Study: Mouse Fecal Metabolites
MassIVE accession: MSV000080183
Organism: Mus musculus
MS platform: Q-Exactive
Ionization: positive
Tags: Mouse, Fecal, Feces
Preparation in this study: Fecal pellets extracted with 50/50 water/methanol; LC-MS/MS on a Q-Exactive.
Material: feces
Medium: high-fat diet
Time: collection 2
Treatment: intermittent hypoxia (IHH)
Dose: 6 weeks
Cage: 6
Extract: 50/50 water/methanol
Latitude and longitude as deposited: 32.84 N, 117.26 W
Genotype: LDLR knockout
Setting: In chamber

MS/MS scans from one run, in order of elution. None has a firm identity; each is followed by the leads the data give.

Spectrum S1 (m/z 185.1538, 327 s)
- 55.055:39 "C4H7+"
- 57.070:29 "C4H9+"
- 67.055:14 "C5H7+"
- 69.070:99 "C5H9+"
- 71.049:10 "C4H7O+"
- 71.086:19 "C5H11+"
- 81.070:29 "C6H9+"
- 83.086:100 "C6H11+"
- 84.044:8
- 84.089:8
- 85.065:8 "C5H9O+"
- 88.022:8
- 93.070:45 "C7H9+ (C4H12O2 lost)"
- 95.085:23 "C7H11+ (C4H10O2 lost)"
- 97.065:31 "C6H9O+ (C5H12O lost)"
- 97.101:26 "C7H13+ (C4H8O2 lost)"
- 107.086:40 "C8H11+ (C3H10O2 lost)"
- 109.101:22 "C8H13+ (C3H8O2 lost)"
- 111.080:26 "C7H11O+ (C4H10O lost)"
- 117.980:11
- 121.101:31 "C9H13+ (C2H8O2 lost)"
- 123.117:10 "C9H15+ (C2H6O2 lost)"
- 125.096:11 "C8H13O+ (C3H8O lost)"
- 125.133:7 "C9H17+ (C2H4O2 lost)"
- 126.055:20
- 149.133:96 "C11H17+ (2 H2O lost)"
- 150.136:16
- 167.143:34 "C11H19O+ (H2O lost)"
Likely delta-Undecalactone, CCCCCCC1CCCC(=O)O1 or a close isomer (C11H20O2, [M+H]+).
Possible structures (probability): 0.21 delta-Undecalactone, CCCCCCC1CCCC(=O)O1 as [M+H]+; 0.06 11-hydroxyundecanoic acid, O=C(O)CCCCCCCCCCO as [M+H-H2O]+; 0.04 CCCCCCC1(C)CCC(=O)O1 as [M+H]+; 0.69 other

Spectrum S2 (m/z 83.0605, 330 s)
- 55.055:5
- 56.050:100 "C3H6N+ (HCN lost)"
- 57.053:5
- 83.060:51 "C4H7N2+ (precursor)"
Ion C4H7N2+, likely [M+H]+ of C4H6N2; structure open.
Possible structures for C4H6N2 [M+H]+ (probability): 0.29 Fomepizole, Cc1cn[nH]c1; 0.08 4-methylimidazole, Cc1cnc[nH]1; 0.08 1-Methylimidazole, Cn1ccnc1; 0.04 2-Methylimidazole, Cc1ncc[nH]1; 0.51 other

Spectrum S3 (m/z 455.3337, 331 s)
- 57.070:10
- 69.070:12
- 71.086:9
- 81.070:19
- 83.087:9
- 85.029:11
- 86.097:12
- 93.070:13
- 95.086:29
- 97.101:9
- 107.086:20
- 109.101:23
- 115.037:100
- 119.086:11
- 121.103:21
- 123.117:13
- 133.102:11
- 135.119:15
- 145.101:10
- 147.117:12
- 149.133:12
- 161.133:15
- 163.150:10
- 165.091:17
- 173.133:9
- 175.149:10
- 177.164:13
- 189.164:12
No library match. No formula scored well. Low-mass fragments fit 173.133 C13H17+, 161.133 C12H17+, 149.133 C11H17+, 147.117 C11H15+, 145.101 C11H13+, 133.102 C10H13+, 123.117 C9H15+, 119.086 C9H11+, 109.101 C8H13+, 107.086 C8H11+, 97.101 C7H13+, 95.086 C7H11+, 93.070 C7H9+, 86.097 C5H12N+, 85.029 C4H5O2+, 83.087 C6H11+, 81.070 C6H9+, 71.086 C5H11+, 69.070 C5H9+, 57.070 C4H9+.

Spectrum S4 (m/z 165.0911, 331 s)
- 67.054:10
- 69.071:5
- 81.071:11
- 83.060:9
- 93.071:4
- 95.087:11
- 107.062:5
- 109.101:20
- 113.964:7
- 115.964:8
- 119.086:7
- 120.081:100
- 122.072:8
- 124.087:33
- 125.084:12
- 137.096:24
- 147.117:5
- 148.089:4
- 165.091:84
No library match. No formula scored well. Precursor loses CO to 137.096. Low-mass fragments fit 120.081 C8H10N+, 119.086 C9H11+, 109.101 C8H13+, 95.087 C7H11+, 81.071 C6H9+, 67.054 C5H7+. Possible markers: 120.081 (phenylalanine immonium).

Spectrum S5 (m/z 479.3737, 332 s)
- 69.070:5 "C5H9+"
- 81.070:13 "C6H9+"
- 95.086:10 "C7H11+"
- 104.107:7
- 109.101:8 "C8H13+"
- 123.117:6 "C9H15+"
- 149.096:8 "C10H13O+"
- 163.112:5 "C11H15O+"
- 165.091:100 "C10H13O2+"
- 166.094:11
- 177.091:6 "C11H13O2+"
- 191.107:5 "C12H15O2+"
- 205.123:11 "C13H17O2+"
- 387.289:9
- 443.352:6 "C29H47O3+ (2 H2O lost)"
- 444.358:5
[M+H]+ of C29H50O5; a weak lead is Cc1c(C)c2c(c(C)c1O)CCC(C)(CCCC(C)CCCC(C)(O)CCC(O)C(C)(C)O)O2 or something close to it. Likely class: Prenol lipids.
Possible structures for C29H50O5 [M+H]+ (probability): 0.11 Cc1c(C)c2c(c(C)c1O)CCC(C)(CCCC(C)CCCC(C)(O)CCC(O)C(C)(C)O)O2; 0.06 CCC(O)C(O)CCC(C)(O)CCCC(C)CCCC1(C)CCc2c(C)c(O)c(C)c(C)c2O1; 0.04 Cc1c(C)c2c(c(C)c1O)CCC(C)(CCCC(CO)CCCC(CO)CCCC(C)CO)O2; 0.79 other

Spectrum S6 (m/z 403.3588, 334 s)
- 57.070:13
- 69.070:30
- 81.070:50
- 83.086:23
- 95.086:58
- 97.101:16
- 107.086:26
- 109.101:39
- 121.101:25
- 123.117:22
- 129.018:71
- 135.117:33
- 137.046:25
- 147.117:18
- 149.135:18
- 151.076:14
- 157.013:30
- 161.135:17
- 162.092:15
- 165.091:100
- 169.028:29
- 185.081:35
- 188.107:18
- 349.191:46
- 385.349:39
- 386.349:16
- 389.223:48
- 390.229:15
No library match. No formula scored well. Precursor loses H2O to 385.349. Low-mass fragments fit 147.117 C11H15+, 135.117 C10H15+, 123.117 C9H15+, 121.101 C9H13+, 109.101 C8H13+, 107.086 C8H11+, 97.101 C7H13+, 95.086 C7H11+, 83.086 C6H11+, 81.070 C6H9+, 69.070 C5H9+, 57.070 C4H9+.

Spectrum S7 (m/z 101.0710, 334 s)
- 56.050:5 "C3H6N+ (CH3NO lost)"
- 59.061:100 "C2H7N2+ (C2H2O lost)"
- 60.045:18 "C2H6NO+ (C2H3N lost)"
- 101.071:8 "C4H9N2O+ (precursor)"
Ion C4H9N2O+, likely [M+H]+ of C4H8N2O; structure open.
Possible structures for C4H8N2O [M+H]+ (probability): 0.19 N-(1-aminoethenyl)acetamide, C=C(N)NC(C)=O; 0.07 N-(methyliminomethyl)acetamide, CN=CNC(C)=O; 0.74 other

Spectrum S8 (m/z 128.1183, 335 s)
- 59.061:15 "C2H7N2+ (C4H7N lost)"
- 60.045:7
- 70.065:51 "C4H8N+ (C2H6N2 lost)"
- 72.081:7 "C4H10N+ (C2H4N2 lost)"
- 82.065:9 "C5H8N+ (CH6N2 lost)"
- 83.061:5 "C4H7N2+ (C2H7N lost)"
- 84.044:23
- 84.081:15 "C5H10N+ (CH4N2 lost)"
- 85.076:35 "C4H9N2+ (C2H5N lost)"
- 86.006:32
- 86.060:5
- 95.012:5
- 111.092:100 "C6H11N2+ (NH3 lost)"
- 111.968:10
- 112.095:8
- 128.118:12 "C6H14N3+ (precursor)"
Ion C6H14N3+, likely [M+H]+ of C6H13N3; structure open.

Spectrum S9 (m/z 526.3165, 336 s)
- 57.070:32 "C4H9+"
- 60.045:12 "C2H6NO+"
- 69.070:7 "C5H9+"
- 71.086:31 "C5H11+"
- 81.070:11 "C6H9+"
- 83.086:8 "C6H11+"
- 85.101:20 "C6H13+"
- 88.039:75 "C3H6NO2+"
- 89.060:100 "C4H9O2+"
- 95.086:14 "C7H11+"
- 97.101:10 "C7H13+"
- 98.984:13 "H4O4P+"
- 104.107:13 "C5H14NO+"
- 106.050:44 "C3H8NO3+"
- 109.101:11 "C8H13+"
- 123.117:6 "C9H15+"
- 133.086:63 "C6H13O3+"
- 155.010:44 "C3H8O5P+"
- 173.021:9 "C3H10O6P+"
- 177.112:16 "C8H17O4+"
- 184.074:10 "C5H15NO4P+"
- 227.106:9 "C15H15O2+"
- 327.201:23
- 341.305:99 "C21H41O3+"
- 342.308:29
- 354.300:8 "C21H40NO3+"
- 421.272:13 "C21H42O6P+"
- 447.347:7
Tentatively the lipid LPS 18:0 (C24H48NO9P, [M+H]+).

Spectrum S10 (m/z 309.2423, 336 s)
- 55.055:17 "C4H7+"
- 57.070:23 "C4H9+"
- 67.055:42 "C5H7+"
- 69.070:34 "C5H9+"
- 71.086:73 "C5H11+"
- 79.054:27 "C6H7+"
- 81.070:68 "C6H9+"
- 83.086:29 "C6H11+"
- 93.070:56 "C7H9+"
- 95.085:62 "C7H11+"
- 97.101:25 "C7H13+"
- 99.080:59 "C6H11O+"
- 105.070:19 "C8H9+"
- 107.086:47 "C8H11+"
- 109.101:36 "C8H13+"
- 111.081:17 "C7H11O+"
- 119.086:18 "C9H11+"
- 121.101:49 "C9H13+"
- 133.103:22
- 135.117:52 "C10H15+"
- 149.132:24 "C11H17+"
- 151.112:36 "C10H15O+"
- 161.132:19 "C12H17+"
- 179.143:100 "C12H19O+"
- 180.146:16
- 277.215:94 "C18H29O2+ (CH4O lost)"
- 278.221:21
- 278.252:72
Tentatively the lipid FA 18:3;O methyl ester (C19H32O3, [M+H]+).

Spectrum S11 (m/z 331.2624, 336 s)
- 57.070:68 "C4H9+"
- 67.054:38 "C5H7+"
- 69.070:32 "C5H9+"
- 71.086:99 "C5H11+"
- 81.070:78 "C6H9+"
- 83.086:29 "C6H11+"
- 85.101:46 "C6H13+"
- 89.060:100
- 91.054:81 "C7H7+"
- 93.070:48 "C7H9+"
- 95.085:70 "C7H11+"
- 99.080:28 "C6H11O+"
- 105.070:34 "C8H9+"
- 107.086:47 "C8H11+"
- 109.101:48 "C8H13+"
- 117.070:23 "C9H9+"
- 119.086:49 "C9H11+"
- 121.103:45
- 131.086:42 "C10H11+"
- 133.101:62 "C10H13+"
- 135.117:32 "C10H15+"
- 145.102:33 "C11H13+"
- 147.117:41 "C11H15+"
- 151.099:64
- 187.112:25 "C13H15O+"
- 240.268:36
- 271.247:26
- 331.267:83 "C22H35O2+ (precursor)"
Tentatively the lipid FA 22:5 (C22H34O2, [M+H]+).

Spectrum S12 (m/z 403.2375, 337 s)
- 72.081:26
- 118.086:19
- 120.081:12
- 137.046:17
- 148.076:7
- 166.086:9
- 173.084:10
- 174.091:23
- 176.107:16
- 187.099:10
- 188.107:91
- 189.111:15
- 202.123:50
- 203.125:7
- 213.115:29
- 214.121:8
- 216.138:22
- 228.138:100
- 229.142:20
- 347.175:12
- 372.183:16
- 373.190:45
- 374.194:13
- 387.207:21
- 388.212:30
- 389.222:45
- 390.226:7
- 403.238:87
The ion at 202.123 would be the monomer if this is a proton-bound dimer. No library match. Ranked ion formulas (unconfirmed): C26H31N2O2+ 0.59. If right, neutral C26H30N2O2, [M+H]+. Assuming C26H31N2O2+: assigned ions: 389.222 C25H29N2O2+, 387.207 C25H27N2O2+, 373.190 C24H25N2O2+, 347.175 C22H23N2O2+, 228.138 C15H18NO+, 216.138 C14H18NO+, 214.121 C14H16NO+, 202.123 C13H16NO+, 188.107 C12H14NO+, 176.107 C11H14NO+, 174.091 C11H12NO+, 166.086 C9H12NO2+, 148.076 C9H10NO+, 120.081 C8H10N+, 118.086 C5H12NO2+, 72.081 C4H10N+. Precursor loses C4H8 to 347.175.

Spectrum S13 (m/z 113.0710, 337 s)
- 54.034:15 "C3H4N+ (C2H5NO lost)"
- 56.050:6 "C3H6N+ (C2H3NO lost)"
- 58.066:5 "C3H8N+ (C2HNO lost)"
- 60.045:8 "C2H6NO+ (C3H3N lost)"
- 68.050:7 "C4H6N+ (CH3NO lost)"
- 70.029:19 "C3H4NO+ (C2H5N lost)"
- 70.053:6
- 70.065:37 "C4H8N+ (HNCO lost)"
- 71.061:16 "C3H7N2+ (C2H2O lost)"
- 72.081:12
- 72.937:16
- 83.060:100 "C4H7N2+ (CH2O lost)"
- 84.064:5
- 85.076:6 "C4H9N2+ (CO lost)"
- 89.002:11
- 90.001:6
- 90.948:8
- 95.060:12 "C5H7N2+ (H2O lost)"
- 96.008:12
- 96.081:20
- 97.076:7
- 98.007:11
- 99.006:6
- 113.071:13 "C5H9N2O+ (precursor)"
Ion C5H9N2O+, likely [M+H]+ of C5H8N2O; structure open.

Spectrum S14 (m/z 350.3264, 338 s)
- 57.070:26 "C4H9+"
- 67.054:6 "C5H7+"
- 71.086:26 "C5H11+"
- 81.070:10 "C6H9+"
- 83.086:4 "C6H11+"
- 85.101:15 "C6H13+"
- 89.060:87
- 95.085:12 "C7H11+"
- 107.070:7 "C4H11O3+"
- 109.101:7 "C8H13+"
- 123.117:5 "C9H15+"
- 133.086:17
- 151.097:100 "C6H15O4+"
- 152.100:7
- 264.268:5 "C18H34N+ (CH10O4 lost)"
- 333.301:4 "C19H41O4+ (NH3 lost)"
- 335.294:8
[M+NH4]+ of C19H40O4; a weak lead is 2-[2-(2-tridecoxyethoxy)ethoxy]ethanol, CCCCCCCCCCCCCOCCOCCOCCO or something close to it. Likely class: Organooxygen compounds.
Possible structures for C19H40O4 [M+NH4]+ (probability): 0.56 2-[2-(2-tridecoxyethoxy)ethoxy]ethanol, CCCCCCCCCCCCCOCCOCCOCCO; 0.07 2-[2-[2-(11-methyldodecoxy)ethoxy]ethoxy]ethanol, CC(C)CCCCCCCCCCOCCOCCOCCO; 0.37 other

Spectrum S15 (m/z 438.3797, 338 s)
- 57.070:16 "C4H9+"
- 71.086:16 "C5H11+"
- 81.070:5 "C6H9+"
- 85.101:10 "C6H13+"
- 87.044:9 "C4H7O2+"
- 89.060:100
- 90.063:4
- 95.086:8 "C7H11+"
- 107.086:4 "C8H11+"
- 109.101:5 "C8H13+"
- 121.101:4 "C9H13+"
- 133.086:65
- 134.090:5
- 151.097:5 "C6H15O4+"
- 177.112:10
- 195.123:5 "C8H19O5+"
- 239.149:57 "C10H23O6+"
- 240.152:8
- 416.188:10
- 421.352:7 "C23H49O6+ (NH3 lost)"
Ion C23H52NO6+, likely [M+NH4]+ of C23H48O6; structure open. Likely class: Organooxygen compounds.
Possible structures for C23H48O6 [M+NH4]+ (probability): 0.13 2-[2-[2-[2-(2-tridecoxyethoxy)ethoxy]ethoxy]ethoxy]ethanol, CCCCCCCCCCCCCOCCOCCOCCOCCOCCO; 0.08 CCCCCCCCCCCC(C)OCCOCCOCCOCCOCCO (in silico); 0.03 CCCCCCCC(CCCCC)OCCOCCOCCOCCOCCO; 0.76 other

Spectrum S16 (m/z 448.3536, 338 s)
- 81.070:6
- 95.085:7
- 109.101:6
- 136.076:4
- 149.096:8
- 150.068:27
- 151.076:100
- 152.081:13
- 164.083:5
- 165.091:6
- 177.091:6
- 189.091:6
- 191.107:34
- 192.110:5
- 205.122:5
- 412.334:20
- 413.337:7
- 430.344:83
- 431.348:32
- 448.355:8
Ion formula probably C28H47O4+. What was isolated is the M+1 isotope of that ion.

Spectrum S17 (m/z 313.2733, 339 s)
- 55.055:17 "C4H7+"
- 57.070:23 "C4H9+"
- 58.066:20
- 67.055:17 "C5H7+"
- 69.070:47 "C5H9+"
- 71.086:17 "C5H11+"
- 76.040:13
- 76.076:31
- 81.070:43 "C6H9+"
- 83.086:45 "C6H11+"
- 85.076:100
- 93.070:13 "C7H9+"
- 95.086:46 "C7H11+"
- 97.101:44 "C7H13+"
- 107.086:16 "C8H11+"
- 109.101:32 "C8H13+"
- 111.117:16 "C8H15+"
- 121.101:22 "C9H13+"
- 123.117:18 "C9H15+"
- 133.101:18 "C10H13+"
- 135.117:16 "C10H15+"
- 147.117:14 "C11H15+"
- 149.133:15 "C11H17+"
- 161.133:12 "C12H17+"
- 187.112:17
- 245.226:29 "C18H29+ (CH8O3 lost)"
- 263.237:26 "C18H31O+ (CH6O2 lost)"
- 269.189:16
Ion formula C19H37O3+; adduct and structure open.

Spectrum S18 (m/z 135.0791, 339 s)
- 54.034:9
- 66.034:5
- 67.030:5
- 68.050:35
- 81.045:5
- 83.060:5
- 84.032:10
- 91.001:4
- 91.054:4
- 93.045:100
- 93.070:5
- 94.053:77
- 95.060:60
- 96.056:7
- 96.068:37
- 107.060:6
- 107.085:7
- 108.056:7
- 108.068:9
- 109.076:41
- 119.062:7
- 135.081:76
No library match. No formula scored well. Low-mass fragments fit 107.085 C8H11+, 107.060 C6H7N2+, 95.060 C5H7N2+, 93.070 C7H9+, 93.045 C5H5N2+, 68.050 C4H6N+, 67.030 C3H3N2+.

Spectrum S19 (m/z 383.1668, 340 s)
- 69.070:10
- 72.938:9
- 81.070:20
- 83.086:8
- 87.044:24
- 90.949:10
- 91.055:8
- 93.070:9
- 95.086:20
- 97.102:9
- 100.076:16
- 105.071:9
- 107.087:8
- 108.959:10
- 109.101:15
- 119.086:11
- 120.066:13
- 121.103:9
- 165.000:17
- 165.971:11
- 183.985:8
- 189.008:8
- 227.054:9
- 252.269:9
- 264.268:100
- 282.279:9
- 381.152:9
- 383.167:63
Reads as iron adduct ion (FeC14H35N2O4S+). A better scan would help confirm this.
